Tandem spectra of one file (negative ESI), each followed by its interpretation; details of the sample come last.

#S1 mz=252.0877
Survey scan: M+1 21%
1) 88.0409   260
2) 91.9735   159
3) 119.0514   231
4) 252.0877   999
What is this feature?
Likely formula C12H15NO5 ([M-H]-, ion C12H14NO5-). Likely class: Carboxylic acids and derivatives. This scan alone may not settle the call. RT = 168 s Collision energy 53.
Peak formulas, by exact mass: 88.0409 C3H6NO2- loss of C9H8O3; 119.0514 C8H7O- loss of C4H7NO4; 252.0877 C12H14NO5- (precursor)

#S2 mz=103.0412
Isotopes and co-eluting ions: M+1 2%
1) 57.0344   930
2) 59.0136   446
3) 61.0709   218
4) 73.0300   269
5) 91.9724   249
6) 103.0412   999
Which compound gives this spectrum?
Neutral losses: CH2O to 73.0300. RT = 171 s Collision energy 53.

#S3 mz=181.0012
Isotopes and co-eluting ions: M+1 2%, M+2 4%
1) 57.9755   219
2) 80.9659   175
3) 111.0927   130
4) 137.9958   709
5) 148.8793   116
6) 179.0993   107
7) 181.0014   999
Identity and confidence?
Neutral losses: HNCO to 137.9958. RT = 177 s Collision energy 53.

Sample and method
Species: Rattus norvegicus
MS platform: Thermo Q Exactive Orbitrap
Sample: material: serum; dose: 15 mg/kg/day; treatment: fluoxetine; health: control (group housed); time: 3 weeks treatment; chromatography: HILIC; SeQuant ZIC-HILIC (150 x 2.1mm,5um)
Dataset: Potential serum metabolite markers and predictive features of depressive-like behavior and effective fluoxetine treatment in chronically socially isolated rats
